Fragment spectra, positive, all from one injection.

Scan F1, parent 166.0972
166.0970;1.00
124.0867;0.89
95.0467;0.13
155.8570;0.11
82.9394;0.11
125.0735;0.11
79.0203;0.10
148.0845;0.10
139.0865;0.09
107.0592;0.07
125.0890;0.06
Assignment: Likely formula C8H11N3O ([M+H]+, ion C8H12N3O+). Likely class: Organonitrogen compounds. A better scan would help confirm this. It comes off at 580 s.
Fragment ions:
  95.0467 C4H5N3+•
  107.0592 C6H7N2+ (loss of C2H5NO)
  124.0867 C6H10N3+ (loss of C2H2O)
  139.0865 C7H11N2O+ (loss of HCN)
  166.0970 C8H12N3O+ precursor

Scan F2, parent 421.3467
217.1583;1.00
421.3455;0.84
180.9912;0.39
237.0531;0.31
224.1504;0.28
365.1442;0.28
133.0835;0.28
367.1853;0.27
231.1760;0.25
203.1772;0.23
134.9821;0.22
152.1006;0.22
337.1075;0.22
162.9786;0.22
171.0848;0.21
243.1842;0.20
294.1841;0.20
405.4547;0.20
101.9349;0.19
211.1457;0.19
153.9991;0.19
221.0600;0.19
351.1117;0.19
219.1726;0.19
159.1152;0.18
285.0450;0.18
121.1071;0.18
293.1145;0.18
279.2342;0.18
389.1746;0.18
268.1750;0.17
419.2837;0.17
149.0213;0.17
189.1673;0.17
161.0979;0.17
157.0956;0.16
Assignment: Best ion formula, uncertain: C30H45O+. Much of the strong signal is not assigned to this ion. It comes off at 527 s.

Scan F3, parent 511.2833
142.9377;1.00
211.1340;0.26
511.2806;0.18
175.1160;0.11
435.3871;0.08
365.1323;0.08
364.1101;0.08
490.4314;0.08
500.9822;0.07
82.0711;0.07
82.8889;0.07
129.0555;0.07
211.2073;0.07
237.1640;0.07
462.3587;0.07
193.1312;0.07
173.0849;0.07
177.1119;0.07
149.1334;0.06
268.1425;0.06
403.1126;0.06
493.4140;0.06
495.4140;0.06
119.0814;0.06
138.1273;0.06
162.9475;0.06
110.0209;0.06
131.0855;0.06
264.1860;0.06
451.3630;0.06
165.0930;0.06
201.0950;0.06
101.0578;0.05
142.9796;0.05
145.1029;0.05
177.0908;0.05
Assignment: By mass alone: 138.1273 C9H16N+, 131.0855 C10H11+. It comes off at 541 s.

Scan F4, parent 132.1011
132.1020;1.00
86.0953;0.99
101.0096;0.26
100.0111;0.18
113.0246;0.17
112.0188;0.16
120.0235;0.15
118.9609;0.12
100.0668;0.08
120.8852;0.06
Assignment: The ion is C6H14NO2+. A better scan would help confirm this. It comes off at 514 s.

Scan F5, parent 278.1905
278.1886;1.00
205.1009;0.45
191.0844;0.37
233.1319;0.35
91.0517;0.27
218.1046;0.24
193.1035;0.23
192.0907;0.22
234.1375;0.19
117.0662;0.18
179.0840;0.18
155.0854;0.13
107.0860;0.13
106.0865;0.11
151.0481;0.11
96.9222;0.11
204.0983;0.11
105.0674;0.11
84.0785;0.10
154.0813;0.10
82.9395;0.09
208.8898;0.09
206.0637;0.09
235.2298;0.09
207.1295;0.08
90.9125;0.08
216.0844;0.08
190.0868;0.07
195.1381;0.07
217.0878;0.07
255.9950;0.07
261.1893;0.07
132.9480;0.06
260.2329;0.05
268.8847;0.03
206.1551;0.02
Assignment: The ion is C20H24N+. It comes off at 569 s.

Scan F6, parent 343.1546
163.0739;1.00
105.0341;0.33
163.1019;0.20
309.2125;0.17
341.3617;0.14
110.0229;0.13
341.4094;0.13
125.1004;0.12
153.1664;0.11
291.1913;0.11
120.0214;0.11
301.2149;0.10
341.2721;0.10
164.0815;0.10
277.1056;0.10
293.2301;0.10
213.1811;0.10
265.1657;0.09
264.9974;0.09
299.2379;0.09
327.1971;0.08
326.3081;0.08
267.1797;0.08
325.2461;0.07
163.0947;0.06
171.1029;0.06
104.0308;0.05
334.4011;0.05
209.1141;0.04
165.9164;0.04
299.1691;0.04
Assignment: [M+H]+ of C20H22O5; a weak lead is Di(propylene glycol) dibenzoate, CC(COCC(C)OC(=O)c1ccccc1)OC(=O)c1ccccc1 or something close to it. It comes off at 530 s.

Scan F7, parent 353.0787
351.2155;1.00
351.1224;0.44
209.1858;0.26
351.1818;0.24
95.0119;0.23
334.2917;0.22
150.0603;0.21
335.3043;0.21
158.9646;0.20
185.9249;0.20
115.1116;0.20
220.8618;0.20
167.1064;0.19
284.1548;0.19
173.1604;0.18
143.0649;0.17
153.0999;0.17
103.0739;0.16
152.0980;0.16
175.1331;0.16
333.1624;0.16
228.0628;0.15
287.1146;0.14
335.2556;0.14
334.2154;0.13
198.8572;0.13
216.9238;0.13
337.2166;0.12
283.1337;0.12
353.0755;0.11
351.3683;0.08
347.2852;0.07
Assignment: By mass alone: 115.1116 C7H15O+, 95.0119 C5H3O2+. It comes off at 537 s.

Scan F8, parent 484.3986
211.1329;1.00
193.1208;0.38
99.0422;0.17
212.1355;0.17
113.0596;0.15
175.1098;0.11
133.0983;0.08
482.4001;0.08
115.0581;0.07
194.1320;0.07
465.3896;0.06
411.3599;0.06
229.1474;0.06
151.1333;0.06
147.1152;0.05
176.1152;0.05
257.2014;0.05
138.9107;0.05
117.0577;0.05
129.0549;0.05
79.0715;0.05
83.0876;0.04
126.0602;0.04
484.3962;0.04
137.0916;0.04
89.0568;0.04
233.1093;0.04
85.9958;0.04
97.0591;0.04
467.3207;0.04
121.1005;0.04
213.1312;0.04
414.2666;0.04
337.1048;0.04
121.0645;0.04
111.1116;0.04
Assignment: Best ion formula, uncertain: C28H54NO5+. A better scan would help confirm this. It comes off at 509 s.
Fragment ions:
  113.0596 C6H9O2+
  121.1005 C9H13+
  129.0549 C6H9O3+
  147.1152 C11H15+
  193.1208 C12H17O2+
  211.1329 C12H19O3+
  484.3962 C28H54NO5+ precursor

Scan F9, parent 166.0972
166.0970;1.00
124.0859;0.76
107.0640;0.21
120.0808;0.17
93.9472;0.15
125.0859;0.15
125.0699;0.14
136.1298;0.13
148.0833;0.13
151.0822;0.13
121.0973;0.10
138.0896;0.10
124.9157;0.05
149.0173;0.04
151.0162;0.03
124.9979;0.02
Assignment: The ion is C8H12N3O+. A better scan would help confirm this. It comes off at 539 s.

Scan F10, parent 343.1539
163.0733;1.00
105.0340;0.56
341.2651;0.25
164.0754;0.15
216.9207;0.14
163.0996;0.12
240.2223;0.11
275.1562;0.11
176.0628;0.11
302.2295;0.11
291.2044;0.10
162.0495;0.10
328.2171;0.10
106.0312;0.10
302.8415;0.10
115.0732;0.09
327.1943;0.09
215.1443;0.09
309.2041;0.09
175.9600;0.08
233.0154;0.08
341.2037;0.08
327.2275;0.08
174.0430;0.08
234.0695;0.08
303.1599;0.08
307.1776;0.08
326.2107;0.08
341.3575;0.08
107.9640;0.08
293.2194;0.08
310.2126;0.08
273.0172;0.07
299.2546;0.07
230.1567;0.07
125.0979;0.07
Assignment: The ion is C20H23O5+. Much of the strong signal is not assigned to this ion. It comes off at 566 s.

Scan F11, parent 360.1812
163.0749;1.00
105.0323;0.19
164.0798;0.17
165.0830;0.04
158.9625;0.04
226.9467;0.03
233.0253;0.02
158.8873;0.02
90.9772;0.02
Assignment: The ion is C20H26NO5+. A better scan would help confirm this. It comes off at 586 s.
Fragment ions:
  105.0323 C7H5O+
  163.0749 C10H11O2+

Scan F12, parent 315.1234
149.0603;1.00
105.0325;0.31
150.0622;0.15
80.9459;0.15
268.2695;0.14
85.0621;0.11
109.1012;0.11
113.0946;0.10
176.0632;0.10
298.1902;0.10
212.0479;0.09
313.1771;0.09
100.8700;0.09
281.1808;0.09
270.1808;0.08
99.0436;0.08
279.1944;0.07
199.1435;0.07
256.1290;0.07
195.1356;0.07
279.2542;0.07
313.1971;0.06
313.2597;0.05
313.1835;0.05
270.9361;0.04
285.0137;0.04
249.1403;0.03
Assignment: Best ion formula, uncertain: C18H19O5+. It comes off at 565 s.

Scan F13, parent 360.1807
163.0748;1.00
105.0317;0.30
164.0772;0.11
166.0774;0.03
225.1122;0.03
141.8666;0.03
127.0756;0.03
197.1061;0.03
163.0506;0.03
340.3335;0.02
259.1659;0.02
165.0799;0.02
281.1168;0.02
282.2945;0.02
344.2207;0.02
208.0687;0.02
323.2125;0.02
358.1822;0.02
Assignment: The ion is C20H26NO5+. A better scan would help confirm this. It comes off at 513 s.
Fragment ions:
  163.0748 C10H11O2+

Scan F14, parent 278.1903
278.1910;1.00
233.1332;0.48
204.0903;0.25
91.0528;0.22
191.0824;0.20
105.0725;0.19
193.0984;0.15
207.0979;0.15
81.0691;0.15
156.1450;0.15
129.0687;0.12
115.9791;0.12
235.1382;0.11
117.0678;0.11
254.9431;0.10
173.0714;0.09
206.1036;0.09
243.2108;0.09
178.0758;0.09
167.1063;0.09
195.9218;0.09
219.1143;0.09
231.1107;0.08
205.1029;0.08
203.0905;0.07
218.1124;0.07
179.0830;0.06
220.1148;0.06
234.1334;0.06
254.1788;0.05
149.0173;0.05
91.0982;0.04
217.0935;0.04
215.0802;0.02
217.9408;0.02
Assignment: The ion is C20H24N+. It comes off at 540 s.

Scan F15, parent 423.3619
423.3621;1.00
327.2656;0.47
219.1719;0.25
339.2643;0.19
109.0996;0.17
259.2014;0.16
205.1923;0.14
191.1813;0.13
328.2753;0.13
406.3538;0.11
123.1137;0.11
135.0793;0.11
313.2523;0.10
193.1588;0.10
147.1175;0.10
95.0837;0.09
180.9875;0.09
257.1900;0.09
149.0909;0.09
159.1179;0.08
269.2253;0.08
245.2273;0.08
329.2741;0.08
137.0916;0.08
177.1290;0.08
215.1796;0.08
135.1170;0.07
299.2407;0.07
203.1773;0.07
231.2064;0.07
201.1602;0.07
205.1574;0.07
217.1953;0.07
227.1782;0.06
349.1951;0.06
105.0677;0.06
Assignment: Best ion formula, uncertain: C30H47O+. It comes off at 509 s.

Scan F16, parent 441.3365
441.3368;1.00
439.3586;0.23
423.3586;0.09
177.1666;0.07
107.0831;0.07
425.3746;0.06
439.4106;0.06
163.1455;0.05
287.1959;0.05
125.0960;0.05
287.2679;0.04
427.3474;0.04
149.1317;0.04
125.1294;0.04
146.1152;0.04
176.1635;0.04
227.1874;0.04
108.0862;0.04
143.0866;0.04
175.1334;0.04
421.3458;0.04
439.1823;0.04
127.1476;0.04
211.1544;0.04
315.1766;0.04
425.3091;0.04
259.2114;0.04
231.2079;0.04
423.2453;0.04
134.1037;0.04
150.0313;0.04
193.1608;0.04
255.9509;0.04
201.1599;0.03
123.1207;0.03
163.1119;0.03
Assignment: Best ion formula, uncertain: C29H45O3+. A better scan would help confirm this. It comes off at 504 s.

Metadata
Sample origin: Homo sapiens
Instrument: maXis
Preparation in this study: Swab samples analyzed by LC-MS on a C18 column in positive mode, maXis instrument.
Method: C18 column, positive mode, maXis
Material: skin swab, nose
Study: Surferbiome London
Keywords: surferbiome, american gut
